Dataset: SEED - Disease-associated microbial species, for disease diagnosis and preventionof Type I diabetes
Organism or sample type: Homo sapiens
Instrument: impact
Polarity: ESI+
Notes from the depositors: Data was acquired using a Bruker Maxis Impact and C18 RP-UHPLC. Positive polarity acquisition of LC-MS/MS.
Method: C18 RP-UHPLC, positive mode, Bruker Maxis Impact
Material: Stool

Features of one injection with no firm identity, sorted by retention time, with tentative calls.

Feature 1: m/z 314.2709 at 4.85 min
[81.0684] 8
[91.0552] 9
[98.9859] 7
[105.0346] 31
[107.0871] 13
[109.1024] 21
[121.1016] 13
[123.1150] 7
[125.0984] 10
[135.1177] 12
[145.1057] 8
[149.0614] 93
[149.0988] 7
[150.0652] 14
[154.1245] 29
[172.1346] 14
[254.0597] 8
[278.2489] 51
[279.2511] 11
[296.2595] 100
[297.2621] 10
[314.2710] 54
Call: C18H36NO3+; most likely C18H35NO3 as [M+H]+. No structure assigned. A better scan would help confirm this. (p = 0.77)

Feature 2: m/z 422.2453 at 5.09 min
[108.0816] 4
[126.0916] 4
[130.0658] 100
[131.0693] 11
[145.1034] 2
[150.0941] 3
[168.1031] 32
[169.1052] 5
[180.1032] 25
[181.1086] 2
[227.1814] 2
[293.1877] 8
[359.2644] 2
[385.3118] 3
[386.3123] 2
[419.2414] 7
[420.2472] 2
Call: Peaks explained: 293.1877 C16H25N2O3+, 180.1032 C10H14NO2+, 168.1031 C9H14NO2+, 130.0658 C9H8N+, 108.0816 C7H10N+. C25H32N3O3+; most likely C25H31N3O3 as [M+H]+. No structure assigned. (p = 0.89)

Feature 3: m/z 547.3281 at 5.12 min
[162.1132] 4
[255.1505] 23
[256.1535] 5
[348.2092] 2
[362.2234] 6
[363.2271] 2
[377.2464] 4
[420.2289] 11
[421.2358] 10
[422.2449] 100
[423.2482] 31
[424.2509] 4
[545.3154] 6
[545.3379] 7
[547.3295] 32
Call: Fragments: 422.2449 C25H32N3O3+, 255.1505 C16H19N2O+. C32H43N4O4+; most likely C32H42N4O4 as [M+H]+. No structure assigned. (p = 0.79)

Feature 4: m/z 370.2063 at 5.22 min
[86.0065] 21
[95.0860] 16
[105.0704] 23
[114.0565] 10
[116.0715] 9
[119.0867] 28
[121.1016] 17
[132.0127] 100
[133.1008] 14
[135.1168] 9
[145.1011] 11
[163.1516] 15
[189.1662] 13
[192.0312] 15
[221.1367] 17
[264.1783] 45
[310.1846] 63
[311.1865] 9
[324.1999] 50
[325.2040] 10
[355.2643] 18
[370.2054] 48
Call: Main product ions: 310.1846 C17H28NO2S+, 132.0127 C4H6NO2S+. C19H32NO4S+; most likely C19H31NO4S as [M+H]+. No structure assigned. Class: Carboxylic acids and derivatives. (p = 0.84)

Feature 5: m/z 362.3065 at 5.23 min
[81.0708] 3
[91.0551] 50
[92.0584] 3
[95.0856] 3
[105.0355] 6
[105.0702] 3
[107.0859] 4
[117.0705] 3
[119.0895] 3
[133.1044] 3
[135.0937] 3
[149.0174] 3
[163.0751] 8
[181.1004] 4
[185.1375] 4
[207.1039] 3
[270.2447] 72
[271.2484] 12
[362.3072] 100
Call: Assigned ions: 270.2447 C16H32NO2+, 107.0859 C8H11+, 105.0702 C8H9+, 105.0355 C7H5O+, 95.0856 C7H11+, 91.0551 C7H7+. [M]+ of C23H40NO2; a weak lead is C[N+](C)(CCCCCCCCCCCCCC(=O)O)Cc1ccccc1 or something close to it. (p = 0.58).
Ranked candidates for C23H40NO2 [M]+: C[N+](C)(CCCCCCCCCCCCCC(=O)O)Cc1ccccc1 0.58; Benzyl-(1-ethoxycarbonyl-undecyl)-dimethyl-ammonium, CCCCCCCCCCC(C(=O)OCC)[N+](C)(C)Cc1ccccc1 0.03; not listed 0.39

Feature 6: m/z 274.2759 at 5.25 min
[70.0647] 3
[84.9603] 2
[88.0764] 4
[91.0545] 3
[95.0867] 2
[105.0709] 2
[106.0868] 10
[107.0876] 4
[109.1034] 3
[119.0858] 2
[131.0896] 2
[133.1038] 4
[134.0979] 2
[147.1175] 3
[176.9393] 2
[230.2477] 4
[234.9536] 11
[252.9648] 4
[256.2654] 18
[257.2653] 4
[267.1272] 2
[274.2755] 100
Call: Fragment formulas: 256.2654 C16H34NO+, 106.0868 C4H12NO2+, 88.0764 C4H10NO+, 70.0647 C4H8N+. Best ion formula, uncertain: C16H36NO2+.

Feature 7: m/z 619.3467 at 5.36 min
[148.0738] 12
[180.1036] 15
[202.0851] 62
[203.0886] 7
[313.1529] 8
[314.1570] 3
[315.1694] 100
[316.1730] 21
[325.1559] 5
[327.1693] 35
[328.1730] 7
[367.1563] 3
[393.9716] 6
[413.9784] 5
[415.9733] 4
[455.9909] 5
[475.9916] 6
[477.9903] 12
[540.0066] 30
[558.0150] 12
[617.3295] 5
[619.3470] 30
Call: [M+Na]+ of C33H48N4O6, probably Stercobilinogen, CCC1C(=O)NC(Cc2[nH]c(Cc3[nH]c(CC4NC(=O)C(C)C4CC)c(C)c3CCC(=O)O)c(CCC(=O)O)c2C)C1C. (p = 0.71).
Ranked candidates for C33H48N4O6 [M+Na]+: Stercobilinogen, CCC1C(=O)NC(Cc2[nH]c(Cc3[nH]c(CC4NC(=O)C(C)C4CC)c(C)c3CCC(=O)O)c(CCC(=O)O)c2C)C1C 0.71; not listed 0.29

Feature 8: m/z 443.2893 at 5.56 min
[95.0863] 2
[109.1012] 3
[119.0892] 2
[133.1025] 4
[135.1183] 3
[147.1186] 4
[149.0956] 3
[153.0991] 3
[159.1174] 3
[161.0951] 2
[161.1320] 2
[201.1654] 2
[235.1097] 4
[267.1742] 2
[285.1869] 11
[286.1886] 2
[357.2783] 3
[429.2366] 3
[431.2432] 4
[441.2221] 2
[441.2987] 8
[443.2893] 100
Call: By mass alone: 147.1186 C11H15+, 135.1183 C10H15+, 133.1025 C10H13+, 95.0863 C7H11+.

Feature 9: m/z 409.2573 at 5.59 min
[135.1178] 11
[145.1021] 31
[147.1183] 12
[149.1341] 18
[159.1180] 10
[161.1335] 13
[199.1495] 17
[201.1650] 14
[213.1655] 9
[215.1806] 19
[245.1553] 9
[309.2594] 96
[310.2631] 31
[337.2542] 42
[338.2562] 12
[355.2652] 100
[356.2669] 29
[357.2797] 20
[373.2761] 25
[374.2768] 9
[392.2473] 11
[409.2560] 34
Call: By mass alone: 161.1335 C12H17+, 159.1180 C12H15+, 149.1341 C11H17+, 147.1183 C11H15+, 145.1021 C11H13+, 135.1178 C10H15+.

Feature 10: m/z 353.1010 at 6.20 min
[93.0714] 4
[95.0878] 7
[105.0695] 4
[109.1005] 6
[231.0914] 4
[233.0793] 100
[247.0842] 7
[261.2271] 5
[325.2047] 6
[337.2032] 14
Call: Main product ions: 233.0793 C11H14NaO4+, 93.0714 C7H9+. Best ion formula, uncertain: C18H18NaO6+. (p = 0.72)

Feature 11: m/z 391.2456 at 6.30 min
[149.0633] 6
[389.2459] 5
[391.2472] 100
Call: The ion is C21H36NaO5+. This ion alone may not settle the call.

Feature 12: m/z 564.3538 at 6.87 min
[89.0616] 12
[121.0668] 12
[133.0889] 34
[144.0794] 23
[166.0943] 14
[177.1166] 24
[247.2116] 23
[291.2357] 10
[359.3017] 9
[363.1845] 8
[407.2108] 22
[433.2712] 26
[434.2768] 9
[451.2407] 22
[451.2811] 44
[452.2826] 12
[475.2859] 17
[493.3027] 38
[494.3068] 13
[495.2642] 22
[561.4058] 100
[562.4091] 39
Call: By mass alone: 121.0668 C8H9O+, 89.0616 C4H9O2+.

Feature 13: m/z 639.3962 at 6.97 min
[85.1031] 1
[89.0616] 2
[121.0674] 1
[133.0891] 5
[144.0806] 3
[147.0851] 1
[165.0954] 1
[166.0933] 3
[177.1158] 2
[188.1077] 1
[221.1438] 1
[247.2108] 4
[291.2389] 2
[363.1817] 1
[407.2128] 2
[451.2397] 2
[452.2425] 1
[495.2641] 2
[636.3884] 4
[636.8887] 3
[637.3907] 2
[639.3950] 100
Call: By mass alone: 89.0616 C4H9O2+. Often a marker: 89.0616 (polyethylene glycol unit); isomers are possible.

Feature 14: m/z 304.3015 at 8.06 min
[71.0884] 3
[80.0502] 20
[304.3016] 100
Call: [M]+ of C21H38N; probably Cetylpyridinium, CCCCCCCCCCCCCCCC[n+]1ccccc1 or a near isomer. (p = 0.74).
Ranked candidates for C21H38N [M]+: Cetylpyridinium, CCCCCCCCCCCCCCCC[n+]1ccccc1 0.74; not listed 0.26

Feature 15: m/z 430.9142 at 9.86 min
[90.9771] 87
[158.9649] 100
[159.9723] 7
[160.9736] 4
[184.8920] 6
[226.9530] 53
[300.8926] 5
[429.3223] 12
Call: Reads as inorganic or metal-containing ion. (p = 0.80)
